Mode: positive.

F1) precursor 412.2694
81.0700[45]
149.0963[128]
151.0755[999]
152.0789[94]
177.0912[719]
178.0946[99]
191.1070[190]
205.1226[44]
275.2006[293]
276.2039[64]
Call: Likely CCCCCC(CC(CCc1ccc(OC)c(OC)c1)OC(C)=O)OC(C)=O or a close isomer (C22H34O6, [M+NH4]+). RT 5.8 min.
Peak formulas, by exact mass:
  m/z 275.2006 C18H27O2+
  m/z 205.1226 C13H17O2+
  m/z 191.1070 C12H15O2+
  m/z 177.0912 C11H13O2+
  m/z 151.0755 C9H11O2+
  m/z 149.0963 C10H13O+
  m/z 81.0700 C6H9+
Chance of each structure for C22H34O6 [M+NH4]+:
  CCCCCC(CC(CCc1ccc(OC)c(OC)c1)OC(C)=O)OC(C)=O 75%
  something else 25%

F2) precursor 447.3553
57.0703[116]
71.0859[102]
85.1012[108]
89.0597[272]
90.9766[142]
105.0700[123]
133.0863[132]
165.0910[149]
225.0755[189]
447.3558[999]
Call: Small ions: 133.0863 C6H13O3+, 105.0700 C8H9+, 89.0597 C4H9O2+, 85.1012 C6H13+, 71.0859 C5H11+, 57.0703 C4H9+. Commonly read as 133.0863 (polyethylene glycol unit), 89.0597 (polyethylene glycol unit), though other structures fit. RT 6.5 min.

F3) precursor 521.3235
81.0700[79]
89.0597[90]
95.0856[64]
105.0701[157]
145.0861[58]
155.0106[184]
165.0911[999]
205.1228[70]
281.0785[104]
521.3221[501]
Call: Small ions: 145.0861 C7H13O3+, 105.0701 C8H9+, 95.0856 C7H11+, 89.0597 C4H9O2+, 81.0700 C6H9+. Ranked ion formulas (unconfirmed): C26H50O8P+ 0.41. RT 6.7 min.

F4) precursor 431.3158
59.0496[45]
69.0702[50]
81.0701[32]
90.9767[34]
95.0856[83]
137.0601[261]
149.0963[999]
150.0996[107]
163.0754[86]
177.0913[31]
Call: Ranked ion formulas (unconfirmed): C27H43O4+ 0.77. If C27H43O4+: fragments: 163.0754 C10H11O2+, 149.0963 C10H13O+, 137.0601 C8H9O2+, 95.0856 C7H11+, 69.0702 C5H9+, 59.0496 C3H7O+. RT 7.1 min.

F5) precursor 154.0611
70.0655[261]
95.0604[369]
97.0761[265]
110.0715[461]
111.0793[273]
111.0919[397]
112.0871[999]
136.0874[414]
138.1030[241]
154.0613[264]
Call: Ion formula probably C6H8N3O2+. RT 8.0 min.

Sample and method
Organism: Homo sapiens
Acquired on: Q Exactive
Study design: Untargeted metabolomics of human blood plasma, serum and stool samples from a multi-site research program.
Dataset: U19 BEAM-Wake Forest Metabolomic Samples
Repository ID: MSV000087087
